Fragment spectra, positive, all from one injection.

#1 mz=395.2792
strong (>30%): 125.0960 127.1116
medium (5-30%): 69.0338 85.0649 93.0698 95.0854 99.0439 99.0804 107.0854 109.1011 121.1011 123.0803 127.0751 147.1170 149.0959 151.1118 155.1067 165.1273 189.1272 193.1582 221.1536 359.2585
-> The ion is C23H39O5+. This scan alone may not settle the call. (p = 0.96). Retention time: 4.7 min.
Peak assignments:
  359.2585 C23H35O3+ loss of 2 H2O
  221.1536 C14H21O2+
  193.1582 C13H21O+
  189.1272 C13H17O+
  165.1273 C11H17O+
  155.1067 C9H15O2+
  151.1118 C10H15O+
  149.0959 C10H13O+
  147.1170 C11H15+
  127.1116 C8H15O+
  127.0751 C7H11O2+
  125.0960 C8H13O+
  123.0803 C8H11O+
  121.1011 C9H13+
  109.1011 C8H13+
  107.0854 C8H11+
  99.0804 C6H11O+
  99.0439 C5H7O2+
  95.0854 C7H11+
  93.0698 C7H9+
  85.0649 C5H9O+
  69.0338 C4H5O+

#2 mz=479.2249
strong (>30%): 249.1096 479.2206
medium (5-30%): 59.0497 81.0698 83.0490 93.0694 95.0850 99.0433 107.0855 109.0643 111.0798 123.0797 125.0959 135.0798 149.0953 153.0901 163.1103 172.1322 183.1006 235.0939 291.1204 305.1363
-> By mass alone: 125.0959 C8H13O+, 109.0643 C7H9O+, 107.0855 C8H11+, 95.0850 C7H11+, 93.0694 C7H9+, 83.0490 C5H7O+, 81.0698 C6H9+. No confident formula. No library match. Retention time: 4.8 min.

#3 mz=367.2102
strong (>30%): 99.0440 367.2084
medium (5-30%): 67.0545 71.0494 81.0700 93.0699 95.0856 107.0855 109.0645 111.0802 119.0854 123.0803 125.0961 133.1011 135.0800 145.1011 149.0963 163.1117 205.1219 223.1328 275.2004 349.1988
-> Precursor loses H2O to 349.1988. Ranked ion formulas (unconfirmed): C20H31O6+, score 0.72. Assuming C20H31O6+: main product ions: 275.2004 C18H27O2+, 223.1328 C13H19O3+, 205.1219 C13H17O2+, 163.1117 C11H15O+, 149.0963 C10H13O+, 145.1011 C11H13+, 135.0800 C9H11O+, 133.1011 C10H13+, 125.0961 C8H13O+, 123.0803 C8H11O+, 119.0854 C9H11+, 111.0802 C7H11O+, 109.0645 C7H9O+, 107.0855 C8H11+, 99.0440 C5H7O2+, 95.0856 C7H11+, 93.0699 C7H9+, 81.0700 C6H9+, 71.0494 C4H7O+, 67.0545 C5H7+. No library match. Retention time: 4.7 min.

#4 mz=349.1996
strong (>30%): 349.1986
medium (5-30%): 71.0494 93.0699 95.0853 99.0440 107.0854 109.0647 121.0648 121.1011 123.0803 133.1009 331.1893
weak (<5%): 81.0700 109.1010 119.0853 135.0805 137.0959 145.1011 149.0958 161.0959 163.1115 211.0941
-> Precursor loses H2O to 331.1893. Ranked ion formulas (unconfirmed): C20H29O5+, score 0.84. Assuming C20H29O5+: peaks explained: 331.1893 C20H27O4+, 163.1115 C11H15O+, 161.0959 C11H13O+, 149.0958 C10H13O+, 145.1011 C11H13+, 137.0959 C9H13O+, 135.0805 C9H11O+, 133.1009 C10H13+, 123.0803 C8H11O+, 121.1011 C9H13+, 121.0648 C8H9O+, 119.0853 C9H11+, 109.1010 C8H13+, 109.0647 C7H9O+, 107.0854 C8H11+, 99.0440 C5H7O2+, 95.0853 C7H11+, 93.0699 C7H9+, 81.0700 C6H9+, 71.0494 C4H7O+. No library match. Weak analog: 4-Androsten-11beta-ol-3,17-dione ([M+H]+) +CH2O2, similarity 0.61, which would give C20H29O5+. Retention time: 4.7 min.

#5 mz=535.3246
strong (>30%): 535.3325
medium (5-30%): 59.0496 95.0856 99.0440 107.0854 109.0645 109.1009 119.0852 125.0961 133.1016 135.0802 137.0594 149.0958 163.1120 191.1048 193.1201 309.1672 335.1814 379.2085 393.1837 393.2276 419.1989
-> By mass alone: 163.1120 C11H15O+, 149.0958 C10H13O+, 135.0802 C9H11O+, 133.1016 C10H13+, 125.0961 C8H13O+, 119.0852 C9H11+, 109.1009 C8H13+, 109.0645 C7H9O+, 107.0854 C8H11+, 99.0440 C5H7O2+, 95.0856 C7H11+, 59.0496 C3H7O+. No confident formula. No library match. Retention time: 4.6 min.

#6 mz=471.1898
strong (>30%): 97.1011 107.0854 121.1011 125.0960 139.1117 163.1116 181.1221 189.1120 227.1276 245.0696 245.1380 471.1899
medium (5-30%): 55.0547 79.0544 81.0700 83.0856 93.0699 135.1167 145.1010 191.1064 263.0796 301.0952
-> By mass alone: 163.1116 C11H15O+, 145.1010 C11H13+, 139.1117 C9H15O+, 135.1167 C10H15+, 125.0960 C8H13O+, 121.1011 C9H13+, 107.0854 C8H11+, 97.1011 C7H13+, 93.0699 C7H9+, 83.0856 C6H11+, 81.0700 C6H9+, 79.0544 C6H7+, 55.0547 C4H7+. No confident formula. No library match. Retention time: 4.7 min.

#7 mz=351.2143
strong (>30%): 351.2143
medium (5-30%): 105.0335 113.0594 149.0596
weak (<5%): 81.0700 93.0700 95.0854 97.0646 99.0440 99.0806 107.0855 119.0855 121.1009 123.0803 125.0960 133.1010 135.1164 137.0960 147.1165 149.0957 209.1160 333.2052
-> Likely formula C18H32O5 ([M+Na]+, ion C18H32NaO5+). Another ion of the same compound would help confirm this. (p = 0.75). Retention time: 4.8 min.
Peak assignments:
  351.2143 C18H32NaO5+ precursor
  149.0957 C10H13O+
  149.0596 C9H9O2+
  147.1165 C11H15+
  137.0960 C9H13O+
  135.1164 C10H15+
  133.1010 C10H13+
  125.0960 C8H13O+
  123.0803 C8H11O+
  121.1009 C9H13+
  119.0855 C9H11+
  113.0594 C6H9O2+
  107.0855 C8H11+
  105.0335 C7H5O+
  99.0806 C6H11O+
  99.0440 C5H7O2+
  97.0646 C6H9O+
  95.0854 C7H11+
  93.0700 C7H9+
  81.0700 C6H9+

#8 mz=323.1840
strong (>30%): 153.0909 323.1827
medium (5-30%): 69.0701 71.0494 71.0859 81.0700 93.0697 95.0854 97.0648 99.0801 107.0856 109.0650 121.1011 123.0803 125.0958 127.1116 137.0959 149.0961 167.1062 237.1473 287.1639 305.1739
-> Precursor loses H2O to 305.1739, 2 H2O to 287.1639. Ranked ion formulas (unconfirmed): C18H27O5+, score 0.83. Assuming C18H27O5+: main product ions: 305.1739 C18H25O4+, 287.1639 C18H23O3+, 167.1062 C10H15O2+, 153.0909 C9H13O2+, 149.0961 C10H13O+, 137.0959 C9H13O+, 127.1116 C8H15O+, 125.0958 C8H13O+, 123.0803 C8H11O+, 121.1011 C9H13+, 109.0650 C7H9O+, 107.0856 C8H11+, 99.0801 C6H11O+, 97.0648 C6H9O+, 95.0854 C7H11+, 93.0697 C7H9+, 81.0700 C6H9+, 71.0859 C5H11+, 71.0494 C4H7O+, 69.0701 C5H9+. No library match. Retention time: 4.6 min.

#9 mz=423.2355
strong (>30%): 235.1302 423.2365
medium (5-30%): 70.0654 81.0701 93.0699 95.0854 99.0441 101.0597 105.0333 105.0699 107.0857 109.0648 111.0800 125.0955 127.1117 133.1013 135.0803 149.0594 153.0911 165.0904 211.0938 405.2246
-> Precursor loses H2O to 405.2246. By mass alone: 153.0911 C9H13O2+, 135.0803 C9H11O+, 133.1013 C10H13+, 127.1117 C8H15O+, 125.0955 C8H13O+, 111.0800 C7H11O+, 109.0648 C7H9O+, 107.0857 C8H11+, 105.0699 C8H9+, 101.0597 C5H9O2+, 99.0441 C5H7O2+, 95.0854 C7H11+, 93.0699 C7H9+, 81.0701 C6H9+, 70.0654 C4H8N+. Possible markers: 70.0654 (proline immonium). No confident formula. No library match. Retention time: 4.7 min.

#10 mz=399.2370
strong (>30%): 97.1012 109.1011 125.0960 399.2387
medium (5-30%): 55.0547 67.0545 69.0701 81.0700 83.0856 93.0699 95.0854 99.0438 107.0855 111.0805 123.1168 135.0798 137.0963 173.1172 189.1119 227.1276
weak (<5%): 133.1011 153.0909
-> Likely formula C21H34O7 ([M+H]+, ion C21H35O7+). (p = 0.71). Retention time: 4.8 min.
Peak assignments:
  399.2387 C21H35O7+ precursor
  227.1276 C12H19O4+
  189.1119 C9H17O4+
  173.1172 C9H17O3+
  153.0909 C9H13O2+
  137.0963 C9H13O+
  135.0798 C9H11O+
  133.1011 C10H13+
  125.0960 C8H13O+
  123.1168 C9H15+
  111.0805 C7H11O+
  109.1011 C8H13+
  107.0855 C8H11+
  99.0438 C5H7O2+
  97.1012 C7H13+
  95.0854 C7H11+
  93.0699 C7H9+
  83.0856 C6H11+
  81.0700 C6H9+
  69.0701 C5H9+
  67.0545 C5H7+
  55.0547 C4H7+

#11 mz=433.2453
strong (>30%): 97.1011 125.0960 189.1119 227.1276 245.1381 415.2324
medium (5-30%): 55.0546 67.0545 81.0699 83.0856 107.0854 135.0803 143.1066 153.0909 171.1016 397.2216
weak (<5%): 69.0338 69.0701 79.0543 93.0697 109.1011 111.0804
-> By mass alone: 171.1016 C9H15O3+, 153.0909 C9H13O2+, 143.1066 C8H15O2+, 135.0803 C9H11O+, 125.0960 C8H13O+, 107.0854 C8H11+, 97.1011 C7H13+, 83.0856 C6H11+, 81.0699 C6H9+, 67.0545 C5H7+, 55.0546 C4H7+. Ranked ion formulas (unconfirmed): C22H33N4O5+, score 0.14. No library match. Retention time: 4.6 min.

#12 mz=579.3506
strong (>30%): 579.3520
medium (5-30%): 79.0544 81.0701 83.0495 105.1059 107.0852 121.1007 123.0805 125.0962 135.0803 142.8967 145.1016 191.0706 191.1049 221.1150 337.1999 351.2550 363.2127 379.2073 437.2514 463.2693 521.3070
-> By mass alone: 145.1016 C11H13+, 135.0803 C9H11O+, 125.0962 C8H13O+, 123.0805 C8H11O+, 121.1007 C9H13+, 107.0852 C8H11+, 83.0495 C5H7O+, 81.0701 C6H9+, 79.0544 C6H7+. No confident formula. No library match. Retention time: 4.7 min.

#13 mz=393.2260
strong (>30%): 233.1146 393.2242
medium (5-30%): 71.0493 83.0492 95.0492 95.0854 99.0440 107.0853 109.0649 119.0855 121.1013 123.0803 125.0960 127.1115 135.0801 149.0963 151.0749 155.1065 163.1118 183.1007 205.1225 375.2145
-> Precursor loses H2O to 375.2145. By mass alone: 163.1118 C11H15O+, 155.1065 C9H15O2+, 149.0963 C10H13O+, 135.0801 C9H11O+, 127.1115 C8H15O+, 125.0960 C8H13O+, 123.0803 C8H11O+, 121.1013 C9H13+, 119.0855 C9H11+, 109.0649 C7H9O+, 107.0853 C8H11+, 99.0440 C5H7O2+, 95.0854 C7H11+, 95.0492 C6H7O+, 83.0492 C5H7O+, 71.0493 C4H7O+. No confident formula. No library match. Retention time: 4.7 min.

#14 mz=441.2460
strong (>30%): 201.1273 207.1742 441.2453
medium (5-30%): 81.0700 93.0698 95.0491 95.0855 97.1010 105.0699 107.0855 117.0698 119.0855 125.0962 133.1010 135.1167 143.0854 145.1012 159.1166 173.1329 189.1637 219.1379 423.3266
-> Best ion formula, uncertain: C21H38NaO8+. Another ion of the same compound would help confirm this. (p = 0.81). Retention time: 4.7 min.
Peak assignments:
  441.2453 C21H38NaO8+ precursor
  219.1379 C14H19O2+
  207.1742 C14H23O+
  201.1273 C14H17O+
  189.1637 C14H21+
  173.1329 C13H17+
  159.1166 C12H15+
  145.1012 C11H13+
  143.0854 C11H11+
  135.1167 C10H15+
  133.1010 C10H13+
  125.0962 C8H13O+
  119.0855 C9H11+
  117.0698 C9H9+
  107.0855 C8H11+
  105.0699 C8H9+
  97.1010 C7H13+
  95.0855 C7H11+
  95.0491 C6H7O+
  93.0698 C7H9+
  81.0700 C6H9+

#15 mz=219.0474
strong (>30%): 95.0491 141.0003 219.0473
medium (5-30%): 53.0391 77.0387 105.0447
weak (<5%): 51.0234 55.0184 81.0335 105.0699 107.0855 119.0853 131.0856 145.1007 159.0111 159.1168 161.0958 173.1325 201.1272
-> [M+H]+ of C12H10O2S, probably Diphenylsulfone, O=S(=O)(c1ccccc1)c1ccccc1. Class: Benzene and substituted derivatives. (p = 0.90). Retention time: 4.8 min.
Possible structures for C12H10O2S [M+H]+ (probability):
  Diphenylsulfone, O=S(=O)(c1ccccc1)c1ccccc1, p=90%
  other, p=10%
Peak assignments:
  219.0473 C12H11O2S+ precursor
  141.0003 C6H5O2S+ (piece *S(=O)(=O)c1ccccc1)
  95.0491 C6H7O+
  77.0387 C6H5+ phenyl
  53.0391 C4H5+

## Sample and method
Source given for the study: environmental samples
Instrument: Q Exactive
Run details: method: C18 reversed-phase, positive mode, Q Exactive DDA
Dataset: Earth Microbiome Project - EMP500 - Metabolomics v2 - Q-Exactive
